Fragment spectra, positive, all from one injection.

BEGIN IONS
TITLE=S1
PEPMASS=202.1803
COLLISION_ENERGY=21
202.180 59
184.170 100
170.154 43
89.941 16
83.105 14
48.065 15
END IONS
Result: C11H24NO2+; most likely C11H23NO2 as [M+H]+. No structure assigned. Confidence 0.74. Retention time: 1.1 min.
Peak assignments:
  170.154 = C10H20NO+ (loss of CH4O)
  184.170 = C11H22NO+ (loss of H2O)
  202.180 = C11H24NO2+ (precursor)
Candidates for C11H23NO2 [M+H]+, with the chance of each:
  11-aminoundecanoicacid, NCCCCCCCCCCC(=O)O, p=30%
  other, p=70%

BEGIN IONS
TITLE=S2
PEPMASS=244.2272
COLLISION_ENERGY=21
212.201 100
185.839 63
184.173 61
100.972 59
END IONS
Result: The ion is C14H30NO2+. Much of the strong signal is not assigned to this ion. Retention time: 1.1 min.

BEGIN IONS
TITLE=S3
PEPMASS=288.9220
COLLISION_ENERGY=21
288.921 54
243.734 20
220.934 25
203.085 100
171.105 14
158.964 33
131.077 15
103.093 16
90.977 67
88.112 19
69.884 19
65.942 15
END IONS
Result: Likely inorganic or metal-containing ion. Confidence 0.80. Retention time: 1.1 min.

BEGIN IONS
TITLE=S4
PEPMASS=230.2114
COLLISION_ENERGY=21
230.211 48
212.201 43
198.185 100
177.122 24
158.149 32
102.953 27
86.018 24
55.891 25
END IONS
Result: Best ion formula, uncertain: C13H28NO2+. Confidence 0.87. Retention time: 1.1 min.
Peak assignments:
  198.185 = C12H24NO+ (loss of CH4O)
  212.201 = C13H26NO+ (loss of H2O)
  230.211 = C13H28NO2+ (precursor)

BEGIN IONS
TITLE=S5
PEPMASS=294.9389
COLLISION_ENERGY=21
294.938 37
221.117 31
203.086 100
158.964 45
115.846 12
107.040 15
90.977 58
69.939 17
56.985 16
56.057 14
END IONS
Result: Probably not a sample metabolite as such: salt cluster ion, C4O4F6Na3+. Confidence 0.96. Retention time: 1.1 min.

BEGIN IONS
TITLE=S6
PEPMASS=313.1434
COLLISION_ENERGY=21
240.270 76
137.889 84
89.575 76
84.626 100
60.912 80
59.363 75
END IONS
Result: Best ion formula, uncertain: C19H21O4+. A better scan would help confirm this. Much of the strong signal is not assigned to this ion. Retention time: 1.1 min.

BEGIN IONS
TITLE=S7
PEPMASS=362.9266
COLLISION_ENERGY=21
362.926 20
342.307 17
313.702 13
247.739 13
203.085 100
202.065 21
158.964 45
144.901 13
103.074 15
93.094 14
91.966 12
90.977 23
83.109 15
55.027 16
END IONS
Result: Probably not a sample metabolite as such: salt cluster ion, C5HO6F6Na4+. A better scan would help confirm this. Confidence 0.86. Retention time: 1.1 min.

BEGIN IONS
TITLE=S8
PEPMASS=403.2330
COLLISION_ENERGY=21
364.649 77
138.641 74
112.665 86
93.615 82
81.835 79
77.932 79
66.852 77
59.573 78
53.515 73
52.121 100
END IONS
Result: Best ion formula, uncertain: C20H35O8+. A better scan would help confirm this. Much of the strong signal is not assigned to this ion. Retention time: 1.1 min.

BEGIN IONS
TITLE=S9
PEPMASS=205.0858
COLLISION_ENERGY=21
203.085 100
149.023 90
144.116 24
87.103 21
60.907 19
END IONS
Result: Best ion formula, uncertain: C12H13O3+. Retention time: 1.2 min.

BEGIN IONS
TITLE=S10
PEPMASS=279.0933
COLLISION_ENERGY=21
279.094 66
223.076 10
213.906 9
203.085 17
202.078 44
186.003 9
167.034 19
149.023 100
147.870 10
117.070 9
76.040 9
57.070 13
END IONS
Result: No confident match or formula. The spectrum may be mixed. Retention time: 1.2 min.

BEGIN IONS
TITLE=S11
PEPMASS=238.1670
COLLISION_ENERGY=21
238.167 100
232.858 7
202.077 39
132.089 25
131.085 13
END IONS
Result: The ion is C18H21+. The selected precursor is its M+1 isotope peak. Retention time: 1.2 min.

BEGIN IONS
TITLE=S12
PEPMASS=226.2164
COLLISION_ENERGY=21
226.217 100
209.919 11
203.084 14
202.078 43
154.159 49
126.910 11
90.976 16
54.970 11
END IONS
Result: Best ion formula, uncertain: C14H28NO+. A better scan would help confirm this. Retention time: 1.2 min.

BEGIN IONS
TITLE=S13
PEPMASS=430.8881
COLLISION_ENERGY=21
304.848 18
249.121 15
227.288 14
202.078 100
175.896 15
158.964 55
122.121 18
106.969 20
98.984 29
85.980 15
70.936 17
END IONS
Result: Likely inorganic or metal-containing ion. A better scan would help confirm this. Confidence 0.78. The spectrum may be mixed. Retention time: 1.2 min.

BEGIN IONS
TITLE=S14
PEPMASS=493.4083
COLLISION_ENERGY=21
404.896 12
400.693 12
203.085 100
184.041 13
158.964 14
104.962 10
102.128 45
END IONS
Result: Best ion formula, uncertain: C30H54NO4+. The selected precursor is its M+1 isotope peak. Retention time: 1.2 min.

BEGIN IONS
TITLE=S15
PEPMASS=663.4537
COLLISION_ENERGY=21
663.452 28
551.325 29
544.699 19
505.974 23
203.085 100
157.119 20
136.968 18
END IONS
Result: The ion is C42H64O4P+. A better scan would help confirm this. Retention time: 1.3 min.

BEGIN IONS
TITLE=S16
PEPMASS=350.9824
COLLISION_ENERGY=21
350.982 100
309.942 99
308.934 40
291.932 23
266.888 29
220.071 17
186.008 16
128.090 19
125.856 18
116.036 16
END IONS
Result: Likely inorganic or metal-containing ion. Confidence 0.80. Retention time: 1.3 min.

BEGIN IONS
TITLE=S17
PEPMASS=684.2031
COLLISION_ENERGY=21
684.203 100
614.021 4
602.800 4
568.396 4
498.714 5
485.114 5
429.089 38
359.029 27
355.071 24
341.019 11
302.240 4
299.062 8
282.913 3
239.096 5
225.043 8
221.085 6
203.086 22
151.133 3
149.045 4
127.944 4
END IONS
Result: Likely siloxane background ion. Confidence 0.95. Retention time: 1.3 min.

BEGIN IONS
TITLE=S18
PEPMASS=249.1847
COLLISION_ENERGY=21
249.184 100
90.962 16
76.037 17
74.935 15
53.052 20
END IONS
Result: Best ion formula, uncertain: C16H25O2+. Retention time: 1.3 min.

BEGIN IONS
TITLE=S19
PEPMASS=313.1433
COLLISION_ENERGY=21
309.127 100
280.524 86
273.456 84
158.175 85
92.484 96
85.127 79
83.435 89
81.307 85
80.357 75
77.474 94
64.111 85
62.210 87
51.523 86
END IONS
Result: The ion is C19H21O4+. A better scan would help confirm this. Much of the strong signal is not assigned to this ion. Retention time: 1.3 min.

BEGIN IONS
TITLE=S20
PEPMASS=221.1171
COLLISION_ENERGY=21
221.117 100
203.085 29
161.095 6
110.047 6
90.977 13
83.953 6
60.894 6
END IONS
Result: Best ion formula, uncertain: C13H17O3+. May be an in-source fragment. Retention time: 1.3 min.

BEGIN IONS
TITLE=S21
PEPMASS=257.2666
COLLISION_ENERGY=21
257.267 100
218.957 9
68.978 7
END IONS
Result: Likely inorganic or metal-containing ion. A better scan would help confirm this. Confidence 0.78. Retention time: 1.3 min.

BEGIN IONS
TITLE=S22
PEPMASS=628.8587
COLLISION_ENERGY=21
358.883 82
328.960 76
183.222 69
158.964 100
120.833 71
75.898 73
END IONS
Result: Likely inorganic or metal-containing ion. Confidence 0.65. Retention time: 1.3 min.

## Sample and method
Sample origin: Homo sapiens; human cytomegalovirus
Mass spectrometer: Thermo Orbitrap Exploris 240
Study design: Human foreskin fibroblasts infected with HCMV were treated with the viral DNA synthesis inhibitor phosphonoacetic acid or water vehicle. The study tests whether late viral gene expression is required for the increase in phosphatidylcholine lipids seen in infection.
Sample: strain: primary human foreskin fibroblasts (HFF); treatment: HCMV infection with vehicle (water); time: 72 hours post infection; material: cultured primary fibroblast cells; method: positive mode, reversed phase C18
Study: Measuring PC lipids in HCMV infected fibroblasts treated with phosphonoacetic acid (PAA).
